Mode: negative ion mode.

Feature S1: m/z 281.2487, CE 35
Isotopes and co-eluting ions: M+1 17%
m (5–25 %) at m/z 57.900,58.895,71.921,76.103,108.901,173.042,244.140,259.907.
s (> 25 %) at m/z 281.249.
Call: Best ion formula, uncertain: C18H33O2-. Elutes at 4.2 min.

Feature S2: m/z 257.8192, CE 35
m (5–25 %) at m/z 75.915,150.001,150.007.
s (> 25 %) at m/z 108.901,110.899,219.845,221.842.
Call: Likely inorganic or metal-containing ion. Elutes at 4.2 min.

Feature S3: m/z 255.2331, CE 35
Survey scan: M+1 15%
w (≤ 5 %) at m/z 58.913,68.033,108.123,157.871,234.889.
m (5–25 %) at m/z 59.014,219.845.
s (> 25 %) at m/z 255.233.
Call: Best ion formula, uncertain: C16H31O2-. Elutes at 4.2 min.

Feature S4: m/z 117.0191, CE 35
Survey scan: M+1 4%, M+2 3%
m (5–25 %) at m/z 99.008 [C4H3O3-],99.925,117.019 [C4H5O4- precursor].
s (> 25 %) at m/z 73.029 [C3H5O2-].
Call: Likely Succinic acid, O=C(O)CCC(=O)O (C4H6O4, [M-H]-). Elutes at 4.2 min.
Ranked candidates for C4H6O4 [M-H]-: Succinic acid, O=C(O)CCC(=O)O (75%); not listed (25%)

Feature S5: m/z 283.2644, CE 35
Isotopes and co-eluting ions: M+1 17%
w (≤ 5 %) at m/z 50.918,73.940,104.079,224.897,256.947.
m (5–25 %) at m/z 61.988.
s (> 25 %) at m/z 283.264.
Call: Best ion formula, uncertain: C18H35O2-. Elutes at 4.2 min.

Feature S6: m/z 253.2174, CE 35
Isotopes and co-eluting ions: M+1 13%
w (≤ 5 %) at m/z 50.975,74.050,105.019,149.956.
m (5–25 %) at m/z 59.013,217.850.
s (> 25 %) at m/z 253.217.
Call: Best ion formula, uncertain: C16H29O2-. Elutes at 4.2 min.

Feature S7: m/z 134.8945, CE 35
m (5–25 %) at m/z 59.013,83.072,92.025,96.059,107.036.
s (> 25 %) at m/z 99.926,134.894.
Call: No annotation. Elutes at 4.2 min.

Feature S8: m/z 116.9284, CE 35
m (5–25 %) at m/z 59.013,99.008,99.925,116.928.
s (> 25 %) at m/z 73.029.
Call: Unassigned. The spectrum may be mixed. Elutes at 4.2 min.

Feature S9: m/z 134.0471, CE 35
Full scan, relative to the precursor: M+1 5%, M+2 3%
m (5–25 %) at m/z 80.015,84.927,92.025 [C4H2N3-].
s (> 25 %) at m/z 107.036 [C4H3N4-],134.047 [C5H4N5- precursor].
Call: [M-H]- of C5H5N5; best candidate, uncertain: Adenine, Nc1nc[nH]c2ncnc1-2. Elutes at 4.2 min.
Ranked candidates for C5H5N5 [M-H]-: Adenine, Nc1nc[nH]c2ncnc1-2 (60%); not listed (40%)

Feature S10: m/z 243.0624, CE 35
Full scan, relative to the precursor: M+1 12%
w (≤ 5 %) at m/z 92.927.
m (5–25 %) at m/z 153.030 [C6H5N2O3-].
s (> 25 %) at m/z 59.014 [C2H3O2-].
Call: [M-H]- of C9H12N2O6; best candidate, uncertain: Pseudouridine, O=c1[nH]cc(C2OC(CO)C(O)C2O)c(=O)[nH]1. Elutes at 4.2 min.
Ranked candidates for C9H12N2O6 [M-H]-: Pseudouridine, O=c1[nH]cc(C2OC(CO)C(O)C2O)c(=O)[nH]1 (60%); O=c1cc(C2OC(CO)C(O)C2O)[nH]c(=O)[nH]1 (4%); not listed (36%)

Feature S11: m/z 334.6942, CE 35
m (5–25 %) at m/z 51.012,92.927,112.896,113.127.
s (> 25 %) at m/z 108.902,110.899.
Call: Likely inorganic or metal-containing ion. Elutes at 4.2 min.

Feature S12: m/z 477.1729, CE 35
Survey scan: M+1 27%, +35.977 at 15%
m (5–25 %) at m/z 92.928,94.925,108.901,109.040 [C5H5N2O-],114.080,148.887,174.928,177.025,236.065,274.093 [C11H16NO7-].
s (> 25 %) at m/z 89.024 [C3H5O3-],100.040 [C4H6NO2-],477.172 [C19H29N2O12- precursor].
Call: [M-H]- of C19H30N2O12; best candidate, uncertain: (NAG)(anNAM)-None, CC(=O)NC1C(OC2C3COC(O3)C(NC(C)=O)C2OC(C)C(=O)O)OC(CO)C(O)C1O. Elutes at 4.2 min.
Ranked candidates for C19H30N2O12 [M-H]-: (NAG)(anNAM)-None, CC(=O)NC1C(OC2C3COC(O3)C(NC(C)=O)C2OC(C)C(=O)O)OC(CO)C(O)C1O (57%); not listed (43%)

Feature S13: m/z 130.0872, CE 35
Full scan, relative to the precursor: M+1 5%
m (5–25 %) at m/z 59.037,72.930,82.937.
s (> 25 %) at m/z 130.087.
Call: Composition C6H12NO2-; not identified further. This scan alone may not settle the call. Elutes at 4.3 min.

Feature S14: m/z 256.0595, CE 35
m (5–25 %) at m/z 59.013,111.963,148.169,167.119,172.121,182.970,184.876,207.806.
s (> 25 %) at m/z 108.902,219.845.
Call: Likely inorganic or metal-containing ion. The spectrum may be mixed. Elutes at 4.3 min.

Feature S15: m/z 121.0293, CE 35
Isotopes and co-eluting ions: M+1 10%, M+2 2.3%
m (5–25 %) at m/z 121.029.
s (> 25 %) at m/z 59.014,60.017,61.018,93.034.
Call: Likely formula C7H6O2 ([M-H]-, ion C7H5O2-). Elutes at 4.3 min.

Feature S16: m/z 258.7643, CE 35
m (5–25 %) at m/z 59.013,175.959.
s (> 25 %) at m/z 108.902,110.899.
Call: Likely inorganic or metal-containing ion. Elutes at 4.3 min.

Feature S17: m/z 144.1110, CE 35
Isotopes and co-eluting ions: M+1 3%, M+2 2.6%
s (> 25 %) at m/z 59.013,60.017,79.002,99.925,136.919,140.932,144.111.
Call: Best ion formula, uncertain: C8H15O2-. What was isolated is the M+1 isotope of that ion. Elutes at 4.3 min.

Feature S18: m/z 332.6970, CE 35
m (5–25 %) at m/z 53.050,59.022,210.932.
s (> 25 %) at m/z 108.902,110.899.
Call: Likely inorganic or metal-containing ion. This scan alone may not settle the call. Elutes at 4.3 min.

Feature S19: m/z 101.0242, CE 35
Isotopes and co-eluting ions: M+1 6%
m (5–25 %) at m/z 88.028,92.118.
s (> 25 %) at m/z 59.014 [C2H3O2-].
Call: Best ion formula, uncertain: C4H5O3-. Elutes at 4.3 min.

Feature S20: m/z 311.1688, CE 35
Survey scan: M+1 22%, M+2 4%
w (≤ 5 %) at m/z 157.962,254.054,276.095.
m (5–25 %) at m/z 184.019 [C8H8O3S-•],296.837.
s (> 25 %) at m/z 183.012 [C8H7O3S-],311.168 [C17H27O3S- precursor].
Call: Best ion formula, uncertain: C17H27O3S-. Elutes at 4.3 min.
Ranked candidates for C17H28O3S [M-H]-: 4-undecylbenzenesulfonic acid, CCCCCCCCCCCc1ccc(S(=O)(=O)O)cc1 (19%); 4-undecan-3-ylbenzenesulfonic acid, CCCCCCCCC(CC)c1ccc(S(=O)(=O)O)cc1 (5%); not listed (76%)

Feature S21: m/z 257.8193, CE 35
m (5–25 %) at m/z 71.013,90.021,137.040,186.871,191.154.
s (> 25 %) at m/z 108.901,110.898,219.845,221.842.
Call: Likely inorganic or metal-containing ion. The spectrum may be mixed. Elutes at 4.3 min.

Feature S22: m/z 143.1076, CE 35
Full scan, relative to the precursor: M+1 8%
s (> 25 %) at m/z 59.014 [C2H3O2-],143.107 [C8H15O2- precursor].
Call: Likely formula C8H16O2 ([M-H]-, ion C8H15O2-). Elutes at 4.3 min.
Ranked candidates for C8H16O2 [M-H]-: Hexyl acetate, CCCCCCOC(C)=O (25%); not listed (75%)

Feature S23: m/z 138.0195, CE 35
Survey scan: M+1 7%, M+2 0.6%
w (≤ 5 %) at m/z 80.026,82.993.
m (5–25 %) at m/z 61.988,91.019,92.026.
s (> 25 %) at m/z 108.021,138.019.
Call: Composition C6H4NO3-; not identified further. Elutes at 4.3 min.

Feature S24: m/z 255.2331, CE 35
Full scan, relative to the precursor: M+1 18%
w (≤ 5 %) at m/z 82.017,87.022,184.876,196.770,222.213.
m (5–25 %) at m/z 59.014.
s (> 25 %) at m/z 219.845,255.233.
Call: Likely formula C16H32O2 ([M-H]-, ion C16H31O2-). Elutes at 4.3 min.

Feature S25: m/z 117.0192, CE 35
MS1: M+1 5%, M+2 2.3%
w (≤ 5 %) at m/z 59.013 [C2H3O2- acetate or sugar cross-ring ion].
m (5–25 %) at m/z 99.008 [C4H3O3-],99.925,117.019 [C4H5O4- precursor].
s (> 25 %) at m/z 73.029 [C3H5O2-].
Call: Likely Succinic acid, O=C(O)CCC(=O)O (C4H6O4, [M-H]-). Elutes at 4.3 min.
Ranked candidates for C4H6O4 [M-H]-: Succinic acid, O=C(O)CCC(=O)O (75%); not listed (25%)

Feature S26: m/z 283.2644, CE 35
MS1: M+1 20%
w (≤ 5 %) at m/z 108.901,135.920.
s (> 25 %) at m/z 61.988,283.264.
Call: Best ion formula, uncertain: C18H35O2-. Elutes at 4.3 min.

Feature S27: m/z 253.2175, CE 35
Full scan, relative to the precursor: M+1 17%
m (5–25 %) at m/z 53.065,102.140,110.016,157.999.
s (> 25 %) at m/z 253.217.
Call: Best ion formula, uncertain: C16H29O2-. This scan alone may not settle the call. Elutes at 4.3 min.

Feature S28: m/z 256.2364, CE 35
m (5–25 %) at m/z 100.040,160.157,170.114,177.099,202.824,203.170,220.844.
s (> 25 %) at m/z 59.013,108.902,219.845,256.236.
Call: Composition C16H31O2-; not identified further. What was isolated is the M+1 isotope of that ion. The spectrum may be mixed. Elutes at 4.3 min.

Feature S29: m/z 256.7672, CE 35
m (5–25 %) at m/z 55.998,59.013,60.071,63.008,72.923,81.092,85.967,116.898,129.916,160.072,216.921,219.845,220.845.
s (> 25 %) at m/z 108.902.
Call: Likely inorganic or metal-containing ion. The spectrum may be mixed. Elutes at 4.3 min.

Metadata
Species: Vibrio cholerae
Instrument: Thermo Fusion Orbitrap
Method: hilic neg
Material: bacterial cells
Strain: N16961 background
Sample: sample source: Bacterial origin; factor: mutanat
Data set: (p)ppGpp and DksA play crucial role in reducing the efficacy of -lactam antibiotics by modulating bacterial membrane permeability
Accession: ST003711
